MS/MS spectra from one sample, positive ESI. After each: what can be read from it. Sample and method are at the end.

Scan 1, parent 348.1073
330.1930,7
330.1038,9
330.0724,7
329.0651,54
327.0498,8
323.0606,4
311.0551,7
303.1050,9
302.1016,54 = C16H16NO5+ (loss of CH2O2)
299.0536,17 = C16H11O6+ (loss of CH7NO)
275.0484,8
266.0437,27 = C15H8NO4+ (loss of C2H10O3)
257.0383,11
251.0421,4
244.0348,14
242.0371,5
235.0257,16
230.0368,5
221.0288,7
217.0263,8
211.0258,13
208.0209,7
203.0226,14
202.0204,8
196.0206,11
185.0120,15
177.0093,5
161.0122,17
143.0017,13
136.0618,43
131.0016,6
129.0546,28 = C6H9O3+
111.0440,10 = C6H7O2+
98.9753,6
85.0285,100 = C4H5O2+
83.0493,21 = C5H7O+
Result: Ion formula probably C17H18NO7+. RT 2.7 min.

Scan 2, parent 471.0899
471.0897,100 = precursor
343.1356,1
310.0396,5
309.0359,24 = C15H10NaO6+
308.0286,12 = C15H9NaO6+•
240.1062,1
197.0652,1
185.0420,12 = C6H10NaO5+
130.0498,3
85.0289,1
Result: [M+Na]+ of C21H20O11; probably Kaempferol-3-O-glucoside, O=c1c(OC2OC(CO)C(O)C(O)C2O)c(-c2ccc(O)cc2)oc2cc(O)cc(O)c12 or a near isomer. RT 2.7 min.
Candidates for C21H20O11 [M+Na]+, with the chance of each: 82% Kaempferol-3-O-glucoside, O=c1c(OC2OC(CO)C(O)C(O)C2O)c(-c2ccc(O)cc2)oc2cc(O)cc(O)c12; 4% kaempferol 3-O-glucofuranoside, O=c1c(OC2OC(C(O)CO)C(O)C2O)c(-c2ccc(O)cc2)oc2cc(O)cc(O)c12; 14% not listed

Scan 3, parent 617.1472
617.1476,100 = precursor
601.1458,1
600.1400,6
599.1371,17 = C27H28NaO14+ (loss of H2O)
527.1142,2
498.1082,1
497.1040,4 = C23H22NaO11+
472.0938,3
471.0896,10 = C21H20NaO11+
455.0842,2
454.0822,14
453.0790,50 = C21H18NaO10+
436.0723,4
435.0685,17 = C21H16NaO9+
417.0580,2
409.0508,2 = C19H14NaO9+
407.0739,1
382.0610,4
381.0584,15
380.0462,1
379.0429,5 = C18H12NaO8+
363.0474,2
352.0516,2
351.0470,10 = C17H12NaO7+
350.0367,4
349.0320,11 = C17H10NaO7+
334.0399,3
333.0367,12 = C17H10NaO6+
322.0415,3
321.0365,10 = C16H10NaO6+
309.0355,1
308.0278,3
140.0677,1
85.0285,3 = C4H5O2+
Result: [M+Na]+ of C27H30O15; probably 2''-O-rhamnosylisoorietin, CC1OC(OC2C(c3c(O)cc4oc(-c5ccc(O)c(O)c5)cc(=O)c4c3O)OC(CO)C(O)C2O)C(O)C(O)C1O or a near isomer. RT 2.7 min.
Candidates for C27H30O15 [M+Na]+, with the chance of each: 33% 2''-O-rhamnosylisoorietin, CC1OC(OC2C(c3c(O)cc4oc(-c5ccc(O)c(O)c5)cc(=O)c4c3O)OC(CO)C(O)C2O)C(O)C(O)C1O; 4% Orientin 2''-O-rhamnoside, CC1OC(OC2C(c3c(O)cc(O)c4c(=O)cc(-c5ccc(O)c(O)c5)oc34)OC(CO)C(O)C2O)C(O)C(O)C1O; 63% not listed

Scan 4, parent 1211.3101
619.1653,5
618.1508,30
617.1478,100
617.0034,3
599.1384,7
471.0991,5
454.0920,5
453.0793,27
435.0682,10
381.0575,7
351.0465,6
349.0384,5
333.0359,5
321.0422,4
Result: Composition C54H60NaO30+; not identified further. Much of the strong signal is not assigned to this ion. RT 2.8 min.

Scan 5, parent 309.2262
309.2270,9 = precursor
292.1941,3
292.1582,3
253.1011,3
178.0519,3
175.1328,18 = C9H19O3+
129.0925,8
118.0957,8
117.0910,100 = C6H13O2+
115.0767,6
101.0971,3
99.0815,7
97.0658,9 = C6H9O+
84.0450,5
81.0703,4 = C6H9+
Result: Tentatively PPG (5), CC(O)COC(C)COC(C)COC(C)COC(C)CO or a related isomer (C15H32O6, [M+H]+). Likely class: Organooxygen compounds. RT 2.8 min.
Candidates for C15H32O6 [M+H]+, with the chance of each: 24% PPG (5), CC(O)COC(C)COC(C)COC(C)COC(C)CO; 9% OCCCOCCCOCCCOCCCOCCCO; 3% CC(O)COCC(C)OC(C)COCC(C)OC(C)CO; 64% not listed

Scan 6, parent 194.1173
194.1175,100 = precursor
178.0497,15
177.0546,3
174.0914,2
172.9770,2
170.9733,1
166.0499,13
153.0910,18 = C9H13O2+ (loss of C2H3N)
151.0516,1
151.0268,1
150.0549,11 = C8H8NO2+ (loss of C3H8)
149.9616,2
149.0473,1
145.0283,2
137.0472,1
136.0476,5
135.1168,2
135.0440,54 = C8H7O2+ (loss of C3H9N)
133.1010,1
131.9741,8
131.9511,1
125.0962,4 = C8H13O+ (loss of C3H3NO)
123.0439,2
122.0601,2
121.1011,2
113.9637,12
110.0600,7 = C6H8NO+ (loss of C5H8O)
109.9588,2
107.0854,3 = C8H11+ (loss of C3H5NO2)
107.0492,4 = C7H7O+ (loss of C4H9NO)
95.0492,4 = C6H7O+ (loss of C5H9NO)
93.0700,2 = C7H9+
89.0598,2
85.1012,2
81.0700,1
79.0542,1
Result: Ion formula probably C11H16NO2+. RT 2.8 min.

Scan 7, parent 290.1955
268.0155,5
228.1321,13
227.1277,81 = C12H19O4+ (loss of C2H9NO)
227.1073,5
215.0718,2
209.1191,3
196.1051,16
195.1015,100 = C11H15O3+ (loss of C3H13NO2)
186.1225,2
185.1173,21 = C10H17O3+
177.0928,3
170.0922,7
169.0859,72
167.1084,3
164.0436,2
154.0871,2
153.0930,15
151.1134,3
151.0762,2
149.0969,4 = C10H13O+
135.0812,5 = C9H11O+
123.1180,3
121.1023,2
111.0816,21
109.1020,5 = C8H13+
109.0655,4
107.0867,6
97.0656,3
95.0862,2
95.0500,3
91.0548,2
84.9607,7
81.0707,6 = C6H9+
Result: C14H28NO5+; most likely C14H24O5 as [M+NH4]+. No structure assigned. A better scan would help confirm this. RT 2.8 min.

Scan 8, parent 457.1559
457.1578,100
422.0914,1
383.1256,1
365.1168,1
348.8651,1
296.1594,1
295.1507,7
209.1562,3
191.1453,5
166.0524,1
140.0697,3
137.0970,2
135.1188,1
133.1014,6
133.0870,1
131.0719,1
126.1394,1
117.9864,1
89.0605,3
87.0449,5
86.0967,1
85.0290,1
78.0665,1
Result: Low-mass fragments fit 137.0970 C9H13O+, 133.1014 C10H13+, 133.0870 C6H13O3+, 89.0605 C4H9O2+, 87.0449 C4H7O2+, 86.0967 C5H12N+, 85.0290 C4H5O2+. Commonly read as 89.0605 (polyethylene glycol unit), though other structures fit. No formula scored well. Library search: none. RT 2.8 min.

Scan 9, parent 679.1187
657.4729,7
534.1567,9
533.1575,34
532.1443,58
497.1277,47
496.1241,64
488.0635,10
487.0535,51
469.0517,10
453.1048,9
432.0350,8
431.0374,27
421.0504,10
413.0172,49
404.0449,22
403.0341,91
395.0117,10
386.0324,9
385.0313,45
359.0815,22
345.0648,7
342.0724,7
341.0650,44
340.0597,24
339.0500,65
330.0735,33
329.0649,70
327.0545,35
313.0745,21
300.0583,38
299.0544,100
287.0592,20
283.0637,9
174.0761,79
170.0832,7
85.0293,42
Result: Low-mass fragments fit 85.0293 C4H5O2+. No formula scored well. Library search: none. RT 2.9 min.

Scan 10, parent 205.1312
205.1312,100 = precursor
196.1309,2
179.1237,7
178.1203,68 = C9H17NNaO+ (loss of HCN)
166.0500,23
Result: Composition C10H18N2NaO+; not identified further. A better scan would help confirm this. RT 2.9 min.

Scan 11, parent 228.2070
212.1376,2
211.1330,18
193.1224,40
184.1527,15
183.1492,87 = C10H19N2O+ (loss of C2H7N)
175.1119,16
163.9406,3
157.1419,12
157.1014,12
156.1384,100 = C9H18NO+ (loss of C3H8N2)
149.0979,5
147.1169,13
147.0822,4
133.1013,9
131.0872,6
129.0701,6
123.0820,4
121.1026,5
119.0869,10
111.0806,13 = C7H11O+
109.1024,4
109.0660,4
107.0857,7 = C8H11+
105.0701,9 = C8H9+
97.1022,3
95.0865,5 = C7H11+
95.0493,20 = C6H7O+
93.0699,7 = C7H9+
91.0543,11 = C7H7+
85.0656,3
85.0285,12
83.0857,20 = C6H11+
83.0493,12 = C5H7O+
81.0701,11 = C6H9+
81.0337,43 = C5H5O+
79.0545,6 = C6H7+
Result: Ion formula probably C12H26N3O+. A better scan would help confirm this. RT 2.9 min.

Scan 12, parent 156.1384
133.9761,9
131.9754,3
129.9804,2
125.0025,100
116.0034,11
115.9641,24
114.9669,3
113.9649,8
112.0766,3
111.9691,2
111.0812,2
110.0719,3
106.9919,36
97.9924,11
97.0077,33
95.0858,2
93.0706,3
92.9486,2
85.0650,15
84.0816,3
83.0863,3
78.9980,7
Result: Ion formula probably C9H18NO+. May be an in-source fragment. Much of the strong signal is not assigned to this ion. RT 2.9 min.

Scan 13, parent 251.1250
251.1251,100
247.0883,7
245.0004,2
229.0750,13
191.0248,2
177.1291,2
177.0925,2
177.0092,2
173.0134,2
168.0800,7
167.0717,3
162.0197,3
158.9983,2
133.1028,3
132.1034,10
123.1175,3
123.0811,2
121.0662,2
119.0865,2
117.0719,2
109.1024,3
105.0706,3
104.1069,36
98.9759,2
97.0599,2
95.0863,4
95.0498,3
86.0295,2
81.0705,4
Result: Ion formula probably C12H20NaO4+. Another ion of the same compound would help confirm this. RT 2.9 min.

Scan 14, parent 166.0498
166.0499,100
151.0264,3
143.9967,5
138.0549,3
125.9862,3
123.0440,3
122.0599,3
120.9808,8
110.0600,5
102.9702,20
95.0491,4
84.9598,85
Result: Probably not a sample metabolite as such: calcium adduct ion, CaC2H12N3O3+. RT 2.9 min.

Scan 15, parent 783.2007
638.1420,10
637.1412,24 = C28H29O17+
620.1343,6
619.1293,11 = C28H27O16+
602.1210,5
601.1192,18 = C28H25O15+
584.1229,4
583.1073,11
431.1041,3
414.0903,18
413.0866,74 = C21H17O9+
396.0806,7
395.0764,29 = C21H15O8+
377.0648,5 = C21H13O7+
368.0913,3
367.0811,13 = C20H15O7+
359.0822,5 = C11H19O13+
353.0724,4
342.0680,5
341.0659,18 = C18H13O7+
339.0916,7 = C12H19O11+
339.0538,5 = C11H15O12+
330.0693,13
329.0652,70 = C17H13O7+
327.0508,6 = C17H11O7+
325.0700,7 = C18H13O6+
323.0544,6 = C18H11O6+
313.0692,6 = C17H13O6+
312.0648,4
311.0541,12 = C17H11O6+
300.0578,19
299.0542,100 = C16H11O6+
288.0614,3
287.0545,20 = C15H11O6+
189.0390,6 = C7H9O6+
85.0285,14 = C4H5O2+
Result: C34H39O21+; most likely C34H38O21 as [M+H]+. No structure assigned. RT 2.9 min.

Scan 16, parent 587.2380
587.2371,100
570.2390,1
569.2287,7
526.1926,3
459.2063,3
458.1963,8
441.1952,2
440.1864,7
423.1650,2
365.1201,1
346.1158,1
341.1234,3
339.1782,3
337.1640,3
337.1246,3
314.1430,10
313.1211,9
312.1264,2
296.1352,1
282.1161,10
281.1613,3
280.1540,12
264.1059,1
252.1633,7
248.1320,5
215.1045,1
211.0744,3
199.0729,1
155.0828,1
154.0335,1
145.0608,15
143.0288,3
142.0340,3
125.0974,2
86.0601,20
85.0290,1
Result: Neutral losses: H2O to 569.2287, C5H7NO3 to 458.1963. Low-mass fragments fit 145.0608 C5H9N2O3+, 86.0601 C4H8NO+, 85.0290 C4H5O2+. Formula candidates: C33H35N2O8+, score 0.44. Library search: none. RT 2.9 min.

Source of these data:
Sample origin: Zea mays with Bacillus subtilis
Mass spectrometer: Q-Exactive
Preparation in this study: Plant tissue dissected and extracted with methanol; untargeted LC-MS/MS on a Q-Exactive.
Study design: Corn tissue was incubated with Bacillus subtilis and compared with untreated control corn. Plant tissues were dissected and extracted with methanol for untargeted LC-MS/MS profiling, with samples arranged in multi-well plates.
Extract: methanol
Material: corn plant tissue
Treatment: Bacillus subtilis inoculation
Project: Corn-Bacillus Interaction V
MassIVE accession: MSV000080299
